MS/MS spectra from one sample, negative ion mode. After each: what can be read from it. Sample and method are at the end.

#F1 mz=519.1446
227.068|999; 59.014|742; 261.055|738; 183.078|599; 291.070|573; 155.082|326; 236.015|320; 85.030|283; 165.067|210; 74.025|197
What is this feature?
Low-mass fragments fit 155.082 C7H11N2O2-, 85.030 C4H5O2-, 74.025 C2H4NO2-, 59.014 C2H3O2-. Possible markers: 74.025 (glycinate). Tentative formulas, best first: C24H27N2O9S- (93% of fragment height). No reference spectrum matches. Energy setting: 27.5.

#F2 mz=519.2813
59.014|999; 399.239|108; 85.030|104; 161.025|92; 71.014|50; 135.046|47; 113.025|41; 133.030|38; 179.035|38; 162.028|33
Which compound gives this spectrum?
Tentative composition C25H43O11-. Energy setting: 27.5.
Peaks: 59.014 = C2H3O2- | 71.014 = C3H3O2- | 85.030 = C4H5O2- | 113.025 = C5H5O3- | 135.046 = C8H7O2- | 161.025 = C9H5O3- | 399.239 = C21H35O7-

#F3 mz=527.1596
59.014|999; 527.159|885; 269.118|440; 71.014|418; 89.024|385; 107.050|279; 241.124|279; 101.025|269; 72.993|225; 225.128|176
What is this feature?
Tentative formulas, best first: C24H31O11S- (100% of fragment height). Top candidate: [M-H]- of C24H32O11S. If C24H31O11S-: fragment formulas: 269.118 C17H17O3-, 241.124 C16H17O2-, 225.128 C16H17O-, 107.050 C7H7O-, 101.025 C4H5O3-, 89.024 C3H5O3-, 72.993 C2HO3-, 71.014 C3H3O2-, 59.014 C2H3O2-. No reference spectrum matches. Energy setting: 27.5.

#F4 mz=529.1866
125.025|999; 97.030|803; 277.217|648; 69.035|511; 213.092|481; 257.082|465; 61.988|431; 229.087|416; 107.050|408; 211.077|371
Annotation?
Tentative composition C31H29O8-. Energy setting: 27.5.
Peaks: 69.035 = C4H5O- | 97.030 = C5H5O2- | 107.050 = C7H7O- | 125.025 = C6H5O3- | 211.077 = C14H11O2- | 213.092 = C14H13O2- | 229.087 = C14H13O3- | 257.082 = C15H13O4-

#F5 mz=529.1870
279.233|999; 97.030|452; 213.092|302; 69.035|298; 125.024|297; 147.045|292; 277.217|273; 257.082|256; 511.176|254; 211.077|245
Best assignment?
Tentative composition C31H29O8-. Energy setting: 27.5.
Peaks: 69.035 = C4H5O- | 97.030 = C5H5O2- | 125.024 = C6H5O3- | 147.045 = C9H7O2- | 211.077 = C14H11O2- | 213.092 = C14H13O2- | 257.082 = C15H13O4- | 511.176 = C31H27O7- (loss of H2O)

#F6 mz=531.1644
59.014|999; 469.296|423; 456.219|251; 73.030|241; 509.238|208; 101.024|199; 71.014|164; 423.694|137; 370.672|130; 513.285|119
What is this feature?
Low-mass fragments fit 101.024 C4H5O3-, 73.030 C3H5O2-, 71.014 C3H3O2-, 59.014 C2H3O2-. No confident formula. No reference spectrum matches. Energy setting: 27.5.

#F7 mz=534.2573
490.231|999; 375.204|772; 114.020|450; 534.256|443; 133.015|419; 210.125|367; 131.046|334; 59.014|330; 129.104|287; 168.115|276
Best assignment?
Tentative formulas, best first: C25H36N5O8- (100% of fragment height). Top candidate: [M-H]- of C25H37N5O8. If C25H36N5O8-: fragments: 490.231 C23H32N5O7-, 210.125 C10H16N3O2-, 168.115 C8H14N3O-, 133.015 C4H5O5-, 131.046 C4H7N2O3-, 129.104 C6H13N2O-, 114.020 C4H4NO3-, 59.014 C2H3O2-. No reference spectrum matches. Energy setting: 27.5.

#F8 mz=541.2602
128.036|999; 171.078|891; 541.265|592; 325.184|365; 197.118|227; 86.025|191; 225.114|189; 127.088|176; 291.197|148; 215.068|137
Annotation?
Low-mass fragments fit 171.078 C7H11N2O3-, 128.036 C5H6NO3-, 127.088 C6H11N2O-, 86.025 C3H4NO2-. Tentative formulas, best first: C26H41N2O8S- (97% of fragment height). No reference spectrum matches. Energy setting: 27.5.

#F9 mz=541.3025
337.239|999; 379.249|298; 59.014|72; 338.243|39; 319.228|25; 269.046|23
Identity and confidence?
C28H45O10-; most likely C28H46O10 as [M-H]-. No structure assigned. Energy setting: 27.5.
Peaks: 59.014 = C2H3O2- | 337.239 = C20H33O4- | 379.249 = C22H35O5-

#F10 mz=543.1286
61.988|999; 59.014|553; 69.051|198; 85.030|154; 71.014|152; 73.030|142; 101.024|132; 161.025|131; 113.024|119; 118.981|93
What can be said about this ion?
Low-mass fragments fit 113.024 C5H5O3-, 101.024 C4H5O3-, 85.030 C4H5O2-, 73.030 C3H5O2-, 71.014 C3H3O2-, 59.014 C2H3O2-. No confident formula. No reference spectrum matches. Energy setting: 27.5.

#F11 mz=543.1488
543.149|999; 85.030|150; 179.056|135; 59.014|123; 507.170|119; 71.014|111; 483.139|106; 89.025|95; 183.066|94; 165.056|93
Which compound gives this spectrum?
Tentative composition C21H32ClO14-. Energy setting: 27.5.
Peaks: 59.014 = C2H3O2- | 71.014 = C3H3O2- | 85.030 = C4H5O2- | 89.025 = C3H5O3- | 165.056 = C9H9O3- | 179.056 = C6H11O6- | 183.066 = C9H11O4- | 543.149 = C21H32ClO14- precursor

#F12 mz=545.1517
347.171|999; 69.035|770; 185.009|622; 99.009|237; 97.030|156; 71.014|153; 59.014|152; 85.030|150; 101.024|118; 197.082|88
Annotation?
C23H29O15-; most likely C23H30O15 as [M-H]-. No structure assigned. Energy setting: 27.5.
Peaks: 59.014 = C2H3O2- | 69.035 = C4H5O- | 71.014 = C3H3O2- | 85.030 = C4H5O2- | 97.030 = C5H5O2- | 99.009 = C4H3O3- | 101.024 = C4H5O3- | 185.009 = C7H5O6- | 197.082 = C10H13O4-

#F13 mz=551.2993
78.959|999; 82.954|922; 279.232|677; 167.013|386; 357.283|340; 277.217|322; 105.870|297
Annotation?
Tentative composition C26H48O10P-. Energy setting: 27.5.

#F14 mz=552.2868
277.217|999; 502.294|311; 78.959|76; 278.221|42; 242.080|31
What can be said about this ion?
Tentatively the lipid LPC 18:3 (C26H48NO7P, [M+Cl]-). Energy setting: 27.5.
Peaks: 277.217 = C18H29O2-

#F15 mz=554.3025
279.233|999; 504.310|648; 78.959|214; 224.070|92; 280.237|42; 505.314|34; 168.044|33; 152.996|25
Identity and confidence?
Likely the lipid LPC 18:2 (C26H50NO7P, [M+Cl]-). Energy setting: 27.5.
Peaks: 279.233 = C18H31O2-

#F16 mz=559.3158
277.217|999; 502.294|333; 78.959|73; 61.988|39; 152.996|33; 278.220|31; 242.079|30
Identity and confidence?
Tentative formulas, best first: C27H48N2O8P- (94% of fragment height). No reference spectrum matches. Energy setting: 27.5.

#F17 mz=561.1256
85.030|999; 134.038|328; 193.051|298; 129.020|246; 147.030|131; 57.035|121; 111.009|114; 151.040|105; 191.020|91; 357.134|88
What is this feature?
Tentatively COc1cc(C=CC(=O)OC(C(=O)O)C(O)C(OC(=O)C=Cc2ccc(O)c(OC)c2)C(O)C(=O)O)ccc1O or a related isomer (C26H26O14, [M-H]-). Energy setting: 27.5.
Peaks: 57.035 = C3H5O- | 85.030 = C4H5O2- | 111.009 = C5H3O3- | 129.020 = C5H5O4- | 134.038 = C8H6O2-• | 147.030 = C5H7O5- | 151.040 = C8H7O3- | 191.020 = C6H7O7- | 193.051 = C10H9O4- | 357.134 = C20H21O6-

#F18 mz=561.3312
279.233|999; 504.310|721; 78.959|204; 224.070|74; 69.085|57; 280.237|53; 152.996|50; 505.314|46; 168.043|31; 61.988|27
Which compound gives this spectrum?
Tentative composition C27H50N2O8P-. Energy setting: 27.5.
Peaks: 78.959 = O3P- | 152.996 = C3H6O5P- | 224.070 = C7H15NO5P- | 279.233 = C18H31O2- | 504.310 = C25H47NO7P- (loss of C2H3NO)
Chance of each structure for C27H51N2O8P [M-H]-: CCCCCC=CCC=CCCCCCCCC(=O)OCC(COP(=O)(O)OCCN(C)C)OC(=O)NC (in silico), p=13% | not listed, p=87%

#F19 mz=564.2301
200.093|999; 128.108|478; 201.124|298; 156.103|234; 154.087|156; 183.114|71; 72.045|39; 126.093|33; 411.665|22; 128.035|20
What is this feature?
Low-mass fragments fit 156.103 C8H14NO2-, 154.087 C8H12NO2-, 128.108 C7H14NO-. No confident formula. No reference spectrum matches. Energy setting: 27.5.

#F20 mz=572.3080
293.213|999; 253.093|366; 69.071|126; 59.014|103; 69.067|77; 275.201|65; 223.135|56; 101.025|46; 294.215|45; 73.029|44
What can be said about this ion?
Tentative formulas, best first: C28H46NO11- (76% of fragment height). If C28H46NO11-: peaks explained: 293.213 C18H29O3-, 275.201 C18H27O2-, 253.093 C9H17O8-, 223.135 C13H19O3-, 101.025 C4H5O3-, 73.029 C3H5O2-, 69.071 C5H9-, 59.014 C2H3O2-. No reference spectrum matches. Energy setting: 27.5.

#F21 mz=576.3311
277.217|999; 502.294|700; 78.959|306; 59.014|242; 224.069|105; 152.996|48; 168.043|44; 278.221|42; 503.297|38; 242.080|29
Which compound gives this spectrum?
C28H51NO9P-; most likely C26H48NO7P as [M+CH3COO]-. No structure assigned. Class: Glycerophospholipids. Energy setting: 27.5.
Peaks: 59.014 = C2H3O2- | 78.959 = O3P- | 152.996 = C3H6O5P- | 168.043 = C4H11NO4P- | 224.069 = C7H15NO5P- | 277.217 = C18H29O2- | 502.294 = C25H45NO7P- (loss of C3H6O2)

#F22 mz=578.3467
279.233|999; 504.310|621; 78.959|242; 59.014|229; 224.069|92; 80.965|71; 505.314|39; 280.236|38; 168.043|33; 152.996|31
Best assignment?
Tentatively the lipid LPC 18:2 (C26H50NO7P, [M+CH3COO]-). Energy setting: 27.5.
Peaks: 59.014 = C2H3O2- | 78.959 = O3P- | 224.069 = C7H15NO5P- | 279.233 = C18H31O2- | 504.310 = C25H47NO7P- (loss of C3H6O2)

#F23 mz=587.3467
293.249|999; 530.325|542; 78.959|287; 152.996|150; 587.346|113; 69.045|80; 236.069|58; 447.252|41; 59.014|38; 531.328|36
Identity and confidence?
Low-mass fragments fit 69.045 C3H5N2-. Tentative formulas, best first: C29H52N2O8P- (85% of fragment height). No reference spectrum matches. Energy setting: 27.5.

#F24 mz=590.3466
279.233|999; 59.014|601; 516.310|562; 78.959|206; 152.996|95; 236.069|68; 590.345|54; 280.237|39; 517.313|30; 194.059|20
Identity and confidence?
Tentative formulas, best first: C29H53NO9P- (92% of fragment height). Top candidate: [M-H]- of C29H54NO9P. If C29H53NO9P-: assigned ions: 516.310 C26H47NO7P-, 279.233 C18H31O2-, 236.069 C8H15NO5P-, 152.996 C3H6O5P-, 78.959 O3P-, 59.014 C2H3O2-. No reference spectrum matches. Energy setting: 27.5.

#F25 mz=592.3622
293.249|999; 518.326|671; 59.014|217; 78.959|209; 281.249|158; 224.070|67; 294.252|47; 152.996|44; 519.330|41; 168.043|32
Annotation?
C29H55NO9P-; most likely C27H52NO7P as [M+CH3COO]-. No structure assigned. Energy setting: 27.5.
Peaks: 59.014 = C2H3O2- | 78.959 = O3P- | 152.996 = C3H6O5P- | 224.070 = C7H15NO5P- | 281.249 = C18H33O2- | 293.249 = C19H33O2- | 518.326 = C26H49NO7P- (loss of C3H6O2)

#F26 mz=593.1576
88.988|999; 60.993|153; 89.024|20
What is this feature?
Tentative formulas, best first: C20H33O20- (100% of fragment height); C31H30O10P- (100% of fragment height). If C20H33O20-: main product ions: 88.988 C2HO4-, 60.993 CHO3-. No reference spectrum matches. Energy setting: 27.5.

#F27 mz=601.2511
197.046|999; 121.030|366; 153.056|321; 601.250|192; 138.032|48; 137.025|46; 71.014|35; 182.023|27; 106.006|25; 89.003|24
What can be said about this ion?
Tentative formulas, best first: C28H41O14- (97% of fragment height). Top candidate: [M-H]- of C28H42O14. If C28H41O14-: fragments: 197.046 C9H9O5-, 153.056 C8H9O3-, 137.025 C7H5O3-, 121.030 C7H5O2-. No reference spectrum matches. Energy setting: 27.5.

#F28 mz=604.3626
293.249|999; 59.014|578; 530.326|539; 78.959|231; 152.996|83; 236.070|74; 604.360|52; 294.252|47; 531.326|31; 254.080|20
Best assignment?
Tentative composition C30H55NO9P-. Energy setting: 27.5.
Peaks: 59.014 = C2H3O2- | 78.959 = O3P- | 152.996 = C3H6O5P- | 236.070 = C8H15NO5P- | 293.249 = C19H33O2- | 530.326 = C27H49NO7P- (loss of C3H6O2) | 604.360 = C30H55NO9P- precursor

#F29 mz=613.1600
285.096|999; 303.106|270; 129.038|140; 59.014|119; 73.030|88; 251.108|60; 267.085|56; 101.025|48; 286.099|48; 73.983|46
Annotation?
Low-mass fragments fit 73.030 C3H5O2-, 59.014 C2H3O2-. Tentative formulas, best first: C27H33O14S- (94% of fragment height). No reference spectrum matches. Energy setting: 27.5.

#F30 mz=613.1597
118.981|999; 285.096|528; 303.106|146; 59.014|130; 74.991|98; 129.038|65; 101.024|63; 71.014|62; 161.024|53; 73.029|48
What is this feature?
Low-mass fragments fit 101.024 C4H5O3-, 71.014 C3H3O2-, 59.014 C2H3O2-. No confident formula. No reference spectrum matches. Energy setting: 27.5.

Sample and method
Study organism: Leonurus japonicus
MS platform: Q Exactive
Title: Reference metabolome of Leonurus japonicus, several tissues, redundant spectra removed
